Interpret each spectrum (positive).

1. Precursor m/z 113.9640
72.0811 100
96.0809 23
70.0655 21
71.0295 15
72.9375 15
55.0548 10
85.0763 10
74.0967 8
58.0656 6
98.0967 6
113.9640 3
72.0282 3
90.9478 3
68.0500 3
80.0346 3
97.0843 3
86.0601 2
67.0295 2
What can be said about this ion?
Unassigned. RT = 2.9 min

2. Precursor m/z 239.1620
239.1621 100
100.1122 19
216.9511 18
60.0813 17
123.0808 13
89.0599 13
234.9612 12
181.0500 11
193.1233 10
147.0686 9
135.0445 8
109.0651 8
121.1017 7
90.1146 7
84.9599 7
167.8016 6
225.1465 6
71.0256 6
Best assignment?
Ion formula C12H24NaO3+; adduct and structure open. Another ion of the same compound would help confirm this. RT = 3.2 min

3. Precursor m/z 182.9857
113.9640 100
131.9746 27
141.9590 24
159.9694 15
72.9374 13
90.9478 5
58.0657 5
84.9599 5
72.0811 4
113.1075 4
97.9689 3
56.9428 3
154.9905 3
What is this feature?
Likely inorganic or metal-containing ion. RT = 2.7 min

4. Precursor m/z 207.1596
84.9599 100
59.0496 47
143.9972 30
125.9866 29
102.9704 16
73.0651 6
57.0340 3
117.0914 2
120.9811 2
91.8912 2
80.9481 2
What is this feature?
C10H23O4+; most likely C10H22O4 as [M+H]+. No structure assigned. Much of the strong signal is not assigned to this ion. RT = 2.7 min

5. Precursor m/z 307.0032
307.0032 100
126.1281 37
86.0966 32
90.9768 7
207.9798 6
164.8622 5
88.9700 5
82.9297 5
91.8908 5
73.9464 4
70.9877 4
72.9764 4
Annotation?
Ion formula C10H9ClN4NaO2S+; adduct and structure open. Another ion of the same compound would help confirm this. RT = 2.8 min

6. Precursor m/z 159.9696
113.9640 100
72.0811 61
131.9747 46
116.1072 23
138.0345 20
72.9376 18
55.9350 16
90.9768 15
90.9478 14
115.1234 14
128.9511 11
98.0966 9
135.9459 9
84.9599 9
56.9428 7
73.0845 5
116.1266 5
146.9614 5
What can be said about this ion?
Likely inorganic or metal-containing ion. RT = 3.2 min

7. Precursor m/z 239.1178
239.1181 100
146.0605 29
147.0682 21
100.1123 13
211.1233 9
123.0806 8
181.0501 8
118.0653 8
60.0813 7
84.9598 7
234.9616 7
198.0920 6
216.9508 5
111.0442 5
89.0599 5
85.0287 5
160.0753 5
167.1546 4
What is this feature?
Best ion formula, uncertain: C15H15N2O+. This scan alone may not settle the call. RT = 3.3 min

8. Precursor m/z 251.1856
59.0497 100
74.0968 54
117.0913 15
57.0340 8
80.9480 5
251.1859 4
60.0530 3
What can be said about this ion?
Tentatively Tetrapropylene glycol, CC(O)COC(C)COC(C)COC(C)CO (C12H26O5, [M+H]+). RT = 2.8 min.
Structure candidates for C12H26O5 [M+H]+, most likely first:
Tetrapropylene glycol, CC(O)COC(C)COC(C)COC(C)CO, p=0.55
3-[3-[3-(3-hydroxypropoxy)propoxy]propoxy]propan-1-ol, OCCCOCCCOCCCOCCCO, p=0.04
CC(O)COC(C)COCC(C)OCC(C)O, p=0.04
something else, p=0.37
Peaks:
251.1859: C12H27O5+ (precursor)
117.0913: C6H13O2+
59.0497: C3H7O+
57.0340: C3H5O+

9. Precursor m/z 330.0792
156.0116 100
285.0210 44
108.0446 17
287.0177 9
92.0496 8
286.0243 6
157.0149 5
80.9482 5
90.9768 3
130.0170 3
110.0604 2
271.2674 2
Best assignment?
Losses from the precursor: C2H7N to 285.0210. Low-mass fragments fit 108.0446 C6H6NO+, 92.0496 C6H6N+. RT = 2.9 min

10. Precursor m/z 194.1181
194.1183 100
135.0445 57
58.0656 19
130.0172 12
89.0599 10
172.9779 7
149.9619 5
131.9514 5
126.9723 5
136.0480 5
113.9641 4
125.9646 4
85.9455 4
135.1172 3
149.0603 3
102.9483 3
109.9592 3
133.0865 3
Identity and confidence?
Best ion formula, uncertain: C11H16NO2+. RT = 2.9 min.
Structure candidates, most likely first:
(3-carboxyphenyl)methyl-trimethylazanium, C[N+](C)(C)Cc1cccc(C(=O)O)c1 as [M]+, p=0.34
(4-carboxyphenyl)methyl-trimethylazanium, C[N+](C)(C)Cc1ccc(C(=O)O)cc1 as [M]+, p=0.12
1,3-Benzodioxolylbutanamine, CCC(N)Cc1ccc2c(c1)OCO2 as [M+H]+, p=0.05
something else, p=0.49
Peaks:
194.1183: C11H16NO2+ (precursor)
149.0603: C9H9O2+ loss of C2H7N
135.1172: C10H15+ loss of CHNO2
135.0445: C8H7O2+ loss of C3H9N
58.0656: C3H8N+

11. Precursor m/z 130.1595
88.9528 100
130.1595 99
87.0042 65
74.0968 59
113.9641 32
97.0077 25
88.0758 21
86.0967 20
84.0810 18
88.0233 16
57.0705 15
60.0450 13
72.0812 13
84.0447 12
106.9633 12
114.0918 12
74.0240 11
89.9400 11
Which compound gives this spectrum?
Ion formula C8H20N+; adduct and structure open. This scan alone may not settle the call. Much of the strong signal is not assigned to this ion. RT = 3.3 min

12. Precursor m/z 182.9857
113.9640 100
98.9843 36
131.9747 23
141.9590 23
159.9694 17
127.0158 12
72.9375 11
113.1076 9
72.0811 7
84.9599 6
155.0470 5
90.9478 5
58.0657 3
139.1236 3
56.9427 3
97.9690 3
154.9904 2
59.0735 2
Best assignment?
Likely inorganic or metal-containing ion. RT = 3.0 min

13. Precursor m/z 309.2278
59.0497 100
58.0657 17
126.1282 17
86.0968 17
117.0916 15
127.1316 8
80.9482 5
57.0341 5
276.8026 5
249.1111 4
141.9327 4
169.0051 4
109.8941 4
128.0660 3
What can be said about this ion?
Low-mass fragments fit 126.1282 C8H16N+, 117.0916 C6H13O2+, 86.0968 C5H12N+, 59.0497 C3H7O+, 58.0657 C3H8N+. RT = 3.1 min

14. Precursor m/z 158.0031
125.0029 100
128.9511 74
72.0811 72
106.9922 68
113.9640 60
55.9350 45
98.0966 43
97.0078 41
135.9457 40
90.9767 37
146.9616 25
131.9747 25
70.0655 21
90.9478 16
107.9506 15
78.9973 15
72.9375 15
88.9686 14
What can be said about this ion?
Likely inorganic or metal-containing ion. This scan alone may not settle the call. RT = 2.8 min

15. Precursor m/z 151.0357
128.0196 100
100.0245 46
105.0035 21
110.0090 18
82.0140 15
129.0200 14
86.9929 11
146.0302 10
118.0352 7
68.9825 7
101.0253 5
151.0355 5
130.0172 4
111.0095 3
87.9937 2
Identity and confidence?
Probably not a sample metabolite as such: magnesium adduct ion, MgC5H7N2O2+. RT = 3.0 min

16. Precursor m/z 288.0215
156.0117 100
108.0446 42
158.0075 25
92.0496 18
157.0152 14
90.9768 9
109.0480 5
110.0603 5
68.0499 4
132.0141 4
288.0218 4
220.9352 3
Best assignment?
Tentatively Cc1onc(NS(=O)(=O)c2ccc(N)cc2)c1Cl (C10H10ClN3O3S, [M+H]+). RT = 2.8 min.
Structure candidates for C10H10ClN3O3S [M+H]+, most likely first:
Cc1onc(NS(=O)(=O)c2ccc(N)cc2)c1Cl, p=0.67
something else, p=0.33
Peaks:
288.0218: C10H11ClN3O3S+ (precursor)
156.0117: C6H6NO2S+
110.0603: C6H8NO+
108.0446: C6H6NO+
92.0496: C6H6N+
68.0499: C4H6N+

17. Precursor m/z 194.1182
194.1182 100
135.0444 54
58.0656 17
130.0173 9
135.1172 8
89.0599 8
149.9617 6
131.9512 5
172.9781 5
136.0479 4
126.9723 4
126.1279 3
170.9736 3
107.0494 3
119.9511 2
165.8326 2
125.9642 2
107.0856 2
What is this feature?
Best ion formula, uncertain: C11H16NO2+. RT = 3.2 min.
Structure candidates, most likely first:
(3-carboxyphenyl)methyl-trimethylazanium, C[N+](C)(C)Cc1cccc(C(=O)O)c1 as [M]+, p=0.34
(4-carboxyphenyl)methyl-trimethylazanium, C[N+](C)(C)Cc1ccc(C(=O)O)cc1 as [M]+, p=0.12
1,3-Benzodioxolylbutanamine, CCC(N)Cc1ccc2c(c1)OCO2 as [M+H]+, p=0.05
something else, p=0.49
Peaks:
194.1182: C11H16NO2+ (precursor)
135.1172: C10H15+ loss of CHNO2
135.0444: C8H7O2+ loss of C3H9N
107.0856: C8H11+ loss of C3H5NO2
107.0494: C7H7O+ loss of C4H9NO
58.0656: C3H8N+

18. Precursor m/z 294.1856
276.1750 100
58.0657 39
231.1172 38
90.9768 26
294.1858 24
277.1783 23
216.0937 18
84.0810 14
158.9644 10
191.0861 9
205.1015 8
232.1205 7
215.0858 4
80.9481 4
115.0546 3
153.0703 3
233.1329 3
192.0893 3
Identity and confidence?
Likely E-10-Hydroxyamitriptyline, CN(C)CCC=C1c2ccccc2CC(O)c2ccccc21 (C20H23NO, [M+H]+). Likely class: Dibenzocycloheptenes. RT = 3.0 min.
Structure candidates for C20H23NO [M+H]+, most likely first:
E-10-Hydroxyamitriptyline, CN(C)CCC=C1c2ccccc2CC(O)c2ccccc21, p=0.72
CN(C)CCCC1(O)c2ccccc2C=Cc2ccccc21, p=0.05
something else, p=0.23
Peaks:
294.1858: C20H24NO+ (precursor)
276.1750: C20H22N+ loss of H2O
231.1172: C18H15+ loss of C2H9NO
216.0937: C17H12+•
205.1015: C16H13+ loss of C4H11NO
191.0861: C15H11+
84.0810: C5H10N+
58.0657: C3H8N+ dimethyliminium

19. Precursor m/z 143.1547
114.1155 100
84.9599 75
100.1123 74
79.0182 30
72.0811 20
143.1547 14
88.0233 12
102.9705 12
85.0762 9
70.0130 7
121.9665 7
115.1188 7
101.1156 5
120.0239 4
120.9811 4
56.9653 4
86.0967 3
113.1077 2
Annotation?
C8H19N2+; most likely C8H18N2 as [M+H]+. No structure assigned. RT = 3.3 min.
Peaks:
143.1547: C8H19N2+ (precursor)
100.1123: C6H14N+ loss of C2H5N
85.0762: C4H9N2+ loss of C4H10
72.0811: C4H10N+ loss of C4H9N

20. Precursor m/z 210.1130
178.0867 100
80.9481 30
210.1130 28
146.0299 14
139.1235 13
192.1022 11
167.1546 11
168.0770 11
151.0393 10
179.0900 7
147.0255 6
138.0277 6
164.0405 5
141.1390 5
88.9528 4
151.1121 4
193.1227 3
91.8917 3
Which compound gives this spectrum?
Best ion formula, uncertain: C11H16NO3+. RT = 3.1 min.
Peaks:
210.1130: C11H16NO3+ (precursor)
192.1022: C11H14NO2+ loss of H2O
178.0867: C10H12NO2+ loss of CH4O
151.0393: C8H7O3+ loss of C3H9N

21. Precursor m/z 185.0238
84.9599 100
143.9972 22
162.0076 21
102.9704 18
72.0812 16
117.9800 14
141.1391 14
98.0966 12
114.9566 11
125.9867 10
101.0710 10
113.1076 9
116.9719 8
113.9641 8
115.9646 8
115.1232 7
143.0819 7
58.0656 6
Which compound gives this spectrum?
Likely inorganic or metal-containing ion. This scan alone may not settle the call. RT = 2.7 min

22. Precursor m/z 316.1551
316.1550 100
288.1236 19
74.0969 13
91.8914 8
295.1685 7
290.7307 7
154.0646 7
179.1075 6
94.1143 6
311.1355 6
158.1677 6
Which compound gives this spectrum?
Best ion formula, uncertain: C18H22NO4+. RT = 3.0 min.
Structure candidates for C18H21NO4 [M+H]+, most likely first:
Distichine, COc1c2c(cc3c1OCO3)C13C=CC(OC)CC1N(CC3)C2, p=0.10
something else, p=0.90
Peaks:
316.1550: C18H22NO4+ (precursor)
288.1236: C16H18NO4+ loss of C2H4
179.1075: C11H15O2+
154.0646: C11H8N+
74.0969: C4H12N+

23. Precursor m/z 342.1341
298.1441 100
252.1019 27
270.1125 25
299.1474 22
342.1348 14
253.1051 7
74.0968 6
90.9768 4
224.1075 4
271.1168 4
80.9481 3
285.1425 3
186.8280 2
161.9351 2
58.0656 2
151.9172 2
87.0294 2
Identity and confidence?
Losses from the precursor: CO2 to 298.1441. Ranked ion formulas (unconfirmed): C19H20NO5+, score 0.90. Assuming C19H20NO5+: fragments: 298.1441 C18H20NO3+, 270.1125 C16H16NO3+, 252.1019 C16H14NO2+, 74.0968 C4H12N+. RT = 2.6 min

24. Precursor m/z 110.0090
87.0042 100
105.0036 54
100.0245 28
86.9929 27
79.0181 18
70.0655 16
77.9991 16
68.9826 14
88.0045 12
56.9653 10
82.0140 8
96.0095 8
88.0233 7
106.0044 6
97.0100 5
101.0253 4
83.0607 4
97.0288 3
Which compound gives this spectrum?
Probably not a sample metabolite as such: magnesium adduct ion, MgC3H4NO2+. RT = 2.9 min

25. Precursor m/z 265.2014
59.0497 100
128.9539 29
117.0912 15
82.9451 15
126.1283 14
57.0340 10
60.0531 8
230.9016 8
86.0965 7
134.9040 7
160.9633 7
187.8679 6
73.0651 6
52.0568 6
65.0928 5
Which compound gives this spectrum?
Low-mass fragments fit 126.1283 C8H16N+, 117.0912 C6H13O2+, 86.0965 C5H12N+, 73.0651 C4H9O+, 59.0497 C3H7O+, 57.0340 C3H5O+. RT = 3.2 min

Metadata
MS platform: Q Exactive
This injection: run type: pooled QC
Data set: U19 T1000 Serum Untargeted Metabolomics
